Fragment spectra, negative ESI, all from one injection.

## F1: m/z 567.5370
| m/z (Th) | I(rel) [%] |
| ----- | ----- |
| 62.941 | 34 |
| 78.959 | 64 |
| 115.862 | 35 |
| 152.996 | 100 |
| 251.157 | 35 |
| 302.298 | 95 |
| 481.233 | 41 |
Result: Tentative composition C36H71O4-. A better scan would help confirm this. Some main peaks are unassigned, so the spectrum may be mixed. Elutes at 15.4 min. Collision energy 40.

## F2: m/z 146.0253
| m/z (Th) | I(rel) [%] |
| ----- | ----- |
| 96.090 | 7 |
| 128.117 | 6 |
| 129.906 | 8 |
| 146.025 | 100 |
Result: Likely formula C8H5NO2 ([M-H]-, ion C8H4NO2-). Elutes at 15.4 min. Collision energy 40.

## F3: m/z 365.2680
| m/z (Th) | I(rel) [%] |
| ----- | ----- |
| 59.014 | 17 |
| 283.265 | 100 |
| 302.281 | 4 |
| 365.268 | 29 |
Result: Tentative composition C20H38NaO4-. This ion alone may not settle the call. Estimated probability 0.76. Elutes at 15.3 min. Collision energy 40.
Fragment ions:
  365.268 C20H38NaO4- precursor
  283.265 C18H35O2-
  59.014 C2H3O2-

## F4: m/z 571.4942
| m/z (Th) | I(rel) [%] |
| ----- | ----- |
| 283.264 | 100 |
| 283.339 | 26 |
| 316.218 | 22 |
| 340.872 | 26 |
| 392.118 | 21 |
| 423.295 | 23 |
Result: Tentative composition C34H67O6-. A better scan would help confirm this. Elutes at 15.4 min. Collision energy 40.

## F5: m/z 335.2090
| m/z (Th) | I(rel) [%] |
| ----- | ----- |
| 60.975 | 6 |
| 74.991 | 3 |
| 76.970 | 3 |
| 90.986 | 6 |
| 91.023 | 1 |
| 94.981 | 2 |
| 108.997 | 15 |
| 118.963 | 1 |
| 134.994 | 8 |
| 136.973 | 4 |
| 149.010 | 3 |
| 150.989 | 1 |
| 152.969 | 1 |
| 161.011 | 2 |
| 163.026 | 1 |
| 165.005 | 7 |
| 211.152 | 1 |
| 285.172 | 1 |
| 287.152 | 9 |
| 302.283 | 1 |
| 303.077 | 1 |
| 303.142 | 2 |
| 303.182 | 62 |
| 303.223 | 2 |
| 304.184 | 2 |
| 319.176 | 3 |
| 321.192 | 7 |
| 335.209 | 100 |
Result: Candidate ion formulas, none certain: C16H31O7- 0.84. If right, neutral C16H32O7, [M-H]-. Under C16H31O7-: main product ions: 321.192 C15H29O7-, 303.182 C15H27O6-, 287.152 C14H23O6-, 165.005 C4H5O7-, 149.010 C4H5O6-, 136.973 C2HO7-, 134.994 C3H3O6-. Mass differences fit CH4O to 303.182. Elutes at 15.5 min. Collision energy 40.

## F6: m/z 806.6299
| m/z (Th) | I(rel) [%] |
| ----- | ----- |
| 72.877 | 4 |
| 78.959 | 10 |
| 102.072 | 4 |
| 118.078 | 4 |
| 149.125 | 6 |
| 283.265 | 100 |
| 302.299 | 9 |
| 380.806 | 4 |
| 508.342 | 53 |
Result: Tentative composition C44H89NO9P-. Likely class: Glycerophospholipids. Estimated probability 0.84. Elutes at 15.3 min. Collision energy 40.
Fragment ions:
  508.342 C25H51NO7P-
  283.265 C18H35O2-
  78.959 O3P-

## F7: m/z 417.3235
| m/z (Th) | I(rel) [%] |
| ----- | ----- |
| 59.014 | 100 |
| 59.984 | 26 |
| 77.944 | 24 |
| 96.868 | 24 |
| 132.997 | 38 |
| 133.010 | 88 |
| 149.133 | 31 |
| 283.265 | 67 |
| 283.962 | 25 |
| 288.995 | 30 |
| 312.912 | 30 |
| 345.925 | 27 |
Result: Tentative composition C23H45O6-. Some main peaks are unassigned, so the spectrum may be mixed. Elutes at 15.4 min. Collision energy 40.

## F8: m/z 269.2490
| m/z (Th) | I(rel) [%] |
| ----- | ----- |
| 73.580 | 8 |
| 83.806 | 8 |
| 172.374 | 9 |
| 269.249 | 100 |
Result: Tentative composition C17H33O2-. A better scan would help confirm this. Elutes at 15.3 min. Collision energy 40.

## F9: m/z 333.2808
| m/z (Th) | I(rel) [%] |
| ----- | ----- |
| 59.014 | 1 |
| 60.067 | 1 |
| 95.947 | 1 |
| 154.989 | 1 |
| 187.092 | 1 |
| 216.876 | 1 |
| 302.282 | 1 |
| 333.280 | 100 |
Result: Tentative composition C22H37O2-. A better scan would help confirm this. Elutes at 15.4 min. Collision energy 40.

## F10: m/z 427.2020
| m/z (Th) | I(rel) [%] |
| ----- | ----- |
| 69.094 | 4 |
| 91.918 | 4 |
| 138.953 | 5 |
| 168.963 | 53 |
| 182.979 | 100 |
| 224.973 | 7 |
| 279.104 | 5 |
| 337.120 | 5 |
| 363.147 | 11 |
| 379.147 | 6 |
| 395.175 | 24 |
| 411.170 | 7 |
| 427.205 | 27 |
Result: Candidate ion formulas, none certain: C18H35O9S- 0.24. Mass differences fit CH4O to 395.175. Elutes at 15.5 min. Collision energy 40.

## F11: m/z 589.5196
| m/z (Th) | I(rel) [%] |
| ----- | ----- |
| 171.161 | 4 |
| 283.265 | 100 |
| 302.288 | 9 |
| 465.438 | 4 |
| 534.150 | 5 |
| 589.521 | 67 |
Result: Tentative composition C36H70NaO4-. This ion alone may not settle the call. Estimated probability 0.73. Elutes at 15.4 min. Collision energy 40.
Fragment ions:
  589.521 C36H70NaO4- precursor
  283.265 C18H35O2-

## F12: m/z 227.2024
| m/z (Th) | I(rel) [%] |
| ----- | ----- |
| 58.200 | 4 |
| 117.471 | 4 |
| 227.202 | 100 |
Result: Composition C14H27O2-; not identified further. A better scan would help confirm this. Elutes at 15.3 min. Collision energy 40.

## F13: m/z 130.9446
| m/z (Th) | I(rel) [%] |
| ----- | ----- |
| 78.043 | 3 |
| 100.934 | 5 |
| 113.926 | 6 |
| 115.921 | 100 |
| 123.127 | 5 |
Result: Reads as inorganic or metal-containing ion. Estimated probability 0.80. Elutes at 15.4 min. Collision energy 40.

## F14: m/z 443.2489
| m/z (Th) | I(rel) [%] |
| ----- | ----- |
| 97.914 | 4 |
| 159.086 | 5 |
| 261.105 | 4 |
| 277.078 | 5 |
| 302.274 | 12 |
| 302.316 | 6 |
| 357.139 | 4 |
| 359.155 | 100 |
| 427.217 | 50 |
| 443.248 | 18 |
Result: Candidate ion formulas, none certain: C26H36ClN2O2- 0.26. Elutes at 15.4 min. Collision energy 40.

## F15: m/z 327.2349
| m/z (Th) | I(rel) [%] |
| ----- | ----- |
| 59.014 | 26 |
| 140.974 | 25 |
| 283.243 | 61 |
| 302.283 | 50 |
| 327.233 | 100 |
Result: Tentative composition C22H31O2-. Possibly formed in the source. Estimated probability 0.51. Elutes at 15.4 min. Collision energy 40.
Fragment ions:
  327.233 C22H31O2- precursor
  283.243 C21H31-
  59.014 C2H3O2-

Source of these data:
Species: Mus musculus
Acquired on: Thermo Q Exactive HF hybrid Orbitrap
Run details: genotype: wild type; strain: C57 (wild-type control for Shank3b); material: anterior cingulate cortex; chromatography: Reversed phase; Thermo Hypersil GOLD aQ (100 x 2.1mm,1.9um); sample source: Anterior Cingulate Cortex
Data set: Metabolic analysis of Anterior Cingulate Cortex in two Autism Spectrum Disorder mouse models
